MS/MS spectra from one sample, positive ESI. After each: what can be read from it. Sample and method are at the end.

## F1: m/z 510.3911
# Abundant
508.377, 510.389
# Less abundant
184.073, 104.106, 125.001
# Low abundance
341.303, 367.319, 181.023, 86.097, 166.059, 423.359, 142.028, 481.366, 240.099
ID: The ion is C26H57NO6P+. Retention 8.8 min.

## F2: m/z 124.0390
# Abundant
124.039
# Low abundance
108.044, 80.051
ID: Ion formula probably C6H6NO2+. This scan alone may not settle the call. Retention 8.8 min.

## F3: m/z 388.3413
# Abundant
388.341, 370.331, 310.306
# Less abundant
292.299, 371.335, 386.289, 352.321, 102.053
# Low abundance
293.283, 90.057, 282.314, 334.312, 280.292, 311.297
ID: Likely the lipid Cer 22:0;O3 (C22H45NO4, [M+H]+). Retention 8.8 min.
Fragment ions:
- 102.053 C4H8NO2+
- 282.314 C19H40N+ (C3H6O4 lost)
- 292.299 C20H38N+ (C2H8O4 lost)
- 293.283 C20H37O+ (C2H9NO3 lost)
- 310.306 C20H40NO+ (C2H6O3 lost)
- 352.321 C22H42NO2+ (2 H2O lost)
- 370.331 C22H44NO3+ (H2O lost)
- 388.341 C22H46NO4+ (precursor)

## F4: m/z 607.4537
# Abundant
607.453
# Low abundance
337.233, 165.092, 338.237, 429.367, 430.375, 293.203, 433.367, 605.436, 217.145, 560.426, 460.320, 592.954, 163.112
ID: Ion formula probably C34H64NaO7+. This scan alone may not settle the call. Retention 8.8 min.
Fragment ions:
- 163.112 C11H15O+
- 429.367 C27H50NaO2+ (C7H14O5 lost)
- 433.367 C28H49O3+ (C6H15NaO4 lost)
- 607.453 C34H64NaO7+ (precursor)

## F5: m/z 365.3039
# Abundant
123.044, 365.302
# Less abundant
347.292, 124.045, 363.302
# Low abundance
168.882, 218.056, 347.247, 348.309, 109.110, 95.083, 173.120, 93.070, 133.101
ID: Ion formula probably C23H41O3+. Retention 8.8 min.
Fragment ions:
- 93.070 C7H9+
- 123.044 C7H7O2+
- 133.101 C10H13+
- 347.292 C23H39O2+ (H2O lost)
- 365.302 C23H41O3+ (precursor)

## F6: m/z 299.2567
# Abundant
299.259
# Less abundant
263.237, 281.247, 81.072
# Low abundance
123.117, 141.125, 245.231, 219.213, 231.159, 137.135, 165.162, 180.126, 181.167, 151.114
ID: The ion is C18H35O3+. Retention 8.8 min.

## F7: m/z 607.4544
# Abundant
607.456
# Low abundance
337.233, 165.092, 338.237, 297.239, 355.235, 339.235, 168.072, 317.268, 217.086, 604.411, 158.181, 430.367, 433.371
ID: Ion formula probably C34H64NaO7+. This scan alone may not settle the call. Retention 8.8 min.
Fragment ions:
- 217.086 C13H13O3+
- 317.268 C18H37O4+
- 607.456 C34H64NaO7+ (precursor)

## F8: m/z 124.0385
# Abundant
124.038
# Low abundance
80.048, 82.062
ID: Likely nicotinic acid, O=C(O)c1cccnc1 (C6H5NO2, [M+H]+). Likely class: Pyridines and derivatives. This scan alone may not settle the call. Retention 8.9 min.
Structure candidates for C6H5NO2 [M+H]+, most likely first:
- nicotinic acid, O=C(O)c1cccnc1 0.74
- Isonicotinic acid, O=C(O)c1ccncc1 0.07
- something else 0.19
Fragment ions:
- 80.048 C5H6N+ (CO2 lost)
- 124.038 C6H6NO2+ (precursor)

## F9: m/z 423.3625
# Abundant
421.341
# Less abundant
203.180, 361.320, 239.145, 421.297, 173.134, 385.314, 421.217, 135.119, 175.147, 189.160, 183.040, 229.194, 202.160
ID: Ion formula probably C30H47O+. This scan alone may not settle the call. Some main peaks are unassigned, so the spectrum may be mixed. Retention 8.9 min.

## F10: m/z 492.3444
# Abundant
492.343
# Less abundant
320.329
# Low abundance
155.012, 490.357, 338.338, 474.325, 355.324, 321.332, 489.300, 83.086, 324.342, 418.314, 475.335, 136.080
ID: The ion is C25H51NO6P+. This scan alone may not settle the call. Retention 8.9 min.

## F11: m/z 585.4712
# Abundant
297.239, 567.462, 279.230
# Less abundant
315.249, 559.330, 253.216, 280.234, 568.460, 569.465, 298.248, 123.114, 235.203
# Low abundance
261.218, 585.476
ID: Ion formula probably C34H65O7+. Retention 8.9 min.
Fragment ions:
- 235.203 C16H27O+
- 253.216 C16H29O2+
- 261.218 C18H29O+
- 279.230 C18H31O2+
- 297.239 C18H33O3+
- 315.249 C18H35O4+
- 567.462 C34H63O6+ (H2O lost)
- 585.476 C34H65O7+ (precursor)

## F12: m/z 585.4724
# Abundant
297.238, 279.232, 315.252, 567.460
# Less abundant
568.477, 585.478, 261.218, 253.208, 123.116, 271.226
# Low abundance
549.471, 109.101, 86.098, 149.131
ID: Mass differences fit H2O to 567.460. Low-mass fragments fit 109.101 C8H13+. Retention 8.9 min.

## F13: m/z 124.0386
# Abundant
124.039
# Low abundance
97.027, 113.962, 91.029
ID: Ion formula probably C6H6NO2+. Retention 8.9 min.

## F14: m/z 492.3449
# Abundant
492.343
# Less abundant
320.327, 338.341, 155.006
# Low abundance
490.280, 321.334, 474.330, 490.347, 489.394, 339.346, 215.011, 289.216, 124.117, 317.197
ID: The ion is C25H51NO6P+. This scan alone may not settle the call. Retention 8.9 min.

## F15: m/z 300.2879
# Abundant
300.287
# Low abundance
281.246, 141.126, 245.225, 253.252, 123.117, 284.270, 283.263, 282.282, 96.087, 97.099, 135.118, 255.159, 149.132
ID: The ion is C18H38NO2+. Retention 8.9 min.

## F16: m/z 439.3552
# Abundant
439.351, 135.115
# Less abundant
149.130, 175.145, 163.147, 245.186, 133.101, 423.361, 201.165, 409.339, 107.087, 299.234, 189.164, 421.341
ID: The ion is C30H47O2+. Retention 8.9 min.

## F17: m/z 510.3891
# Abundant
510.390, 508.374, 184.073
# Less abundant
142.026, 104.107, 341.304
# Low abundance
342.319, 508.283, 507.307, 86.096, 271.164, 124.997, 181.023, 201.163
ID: Ion formula probably C26H57NO6P+. Retention 8.9 min.

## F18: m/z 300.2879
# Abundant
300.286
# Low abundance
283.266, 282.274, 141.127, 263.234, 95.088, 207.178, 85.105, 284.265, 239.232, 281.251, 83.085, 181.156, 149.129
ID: The ion is C18H38NO2+. Retention 8.9 min.

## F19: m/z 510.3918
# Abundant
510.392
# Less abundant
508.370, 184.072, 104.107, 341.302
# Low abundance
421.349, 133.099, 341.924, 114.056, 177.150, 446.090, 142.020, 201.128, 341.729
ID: Ion formula probably C26H57NO6P+. This scan alone may not settle the call. Retention 9.0 min.

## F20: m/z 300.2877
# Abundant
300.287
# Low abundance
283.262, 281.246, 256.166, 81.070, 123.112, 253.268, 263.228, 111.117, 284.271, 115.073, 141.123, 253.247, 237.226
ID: Tentatively the lipid FA 18:1 (C18H34O2, [M+NH4]+). Retention 9.0 min.

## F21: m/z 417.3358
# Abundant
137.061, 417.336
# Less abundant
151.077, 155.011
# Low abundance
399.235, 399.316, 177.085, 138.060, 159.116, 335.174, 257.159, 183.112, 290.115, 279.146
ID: Ion formula probably C27H45O3+. Some main peaks are unassigned, so the spectrum may be mixed. Retention 9.0 min.

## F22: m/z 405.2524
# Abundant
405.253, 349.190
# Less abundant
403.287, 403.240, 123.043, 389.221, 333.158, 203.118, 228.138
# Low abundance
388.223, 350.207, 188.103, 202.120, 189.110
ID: Mass differences fit NH3 to 388.223, C4H8 to 349.190. Retention 9.0 min.

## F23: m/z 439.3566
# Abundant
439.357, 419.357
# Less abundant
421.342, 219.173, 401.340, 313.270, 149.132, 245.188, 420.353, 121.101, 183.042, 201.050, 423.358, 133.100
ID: Ion formula probably C30H47O2+. Retention 9.0 min.
Fragment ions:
- 121.101 C9H13+
- 133.100 C10H13+
- 149.132 C11H17+
- 219.173 C15H23O+
- 245.188 C17H25O+ (C13H22O lost)
- 401.340 C27H45O2+ (C3H2 lost)
- 421.342 C30H45O+ (H2O lost)
- 439.357 C30H47O2+ (precursor)

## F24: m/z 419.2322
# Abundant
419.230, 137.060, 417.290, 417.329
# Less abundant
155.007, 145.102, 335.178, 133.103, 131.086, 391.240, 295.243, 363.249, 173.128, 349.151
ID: Low-mass fragments fit 131.086 C10H11+. Retention 9.0 min.

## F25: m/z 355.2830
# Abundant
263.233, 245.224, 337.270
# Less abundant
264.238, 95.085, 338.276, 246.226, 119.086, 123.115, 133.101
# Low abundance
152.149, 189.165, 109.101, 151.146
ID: Tentatively the lipid MG 18:2 (C21H38O4, [M+H]+). Retention 9.0 min.
Fragment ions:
- 95.085 C7H11+
- 109.101 C8H13+
- 119.086 C9H11+
- 123.115 C9H15+
- 133.101 C10H13+
- 245.224 C18H29+ (C3H10O4 lost)
- 263.233 C18H31O+ (C3H8O3 lost)
- 337.270 C21H37O3+ (H2O lost)

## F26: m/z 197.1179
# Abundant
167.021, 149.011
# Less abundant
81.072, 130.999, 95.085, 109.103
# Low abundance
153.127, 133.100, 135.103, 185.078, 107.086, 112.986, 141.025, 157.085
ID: Ion formula probably C11H17O3+. Possibly formed in the source. Some main peaks are unassigned, so the spectrum may be mixed. Retention 9.0 min.

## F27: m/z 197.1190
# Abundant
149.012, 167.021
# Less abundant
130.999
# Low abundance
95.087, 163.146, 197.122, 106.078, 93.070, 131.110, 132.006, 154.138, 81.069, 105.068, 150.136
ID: Low-mass fragments fit 93.070 C7H9+. Retention 9.1 min.

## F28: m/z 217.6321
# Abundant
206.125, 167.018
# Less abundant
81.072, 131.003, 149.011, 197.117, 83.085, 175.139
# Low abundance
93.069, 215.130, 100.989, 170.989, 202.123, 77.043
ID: Unassigned. Retention 9.1 min.

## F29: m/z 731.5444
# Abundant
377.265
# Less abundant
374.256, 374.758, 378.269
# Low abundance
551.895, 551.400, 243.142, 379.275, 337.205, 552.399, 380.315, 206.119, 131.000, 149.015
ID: Ion formula probably C42H76NaO8+. This scan alone may not settle the call. Retention 9.1 min.

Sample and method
Species: Mus musculus
Acquired on: maXis
Preparation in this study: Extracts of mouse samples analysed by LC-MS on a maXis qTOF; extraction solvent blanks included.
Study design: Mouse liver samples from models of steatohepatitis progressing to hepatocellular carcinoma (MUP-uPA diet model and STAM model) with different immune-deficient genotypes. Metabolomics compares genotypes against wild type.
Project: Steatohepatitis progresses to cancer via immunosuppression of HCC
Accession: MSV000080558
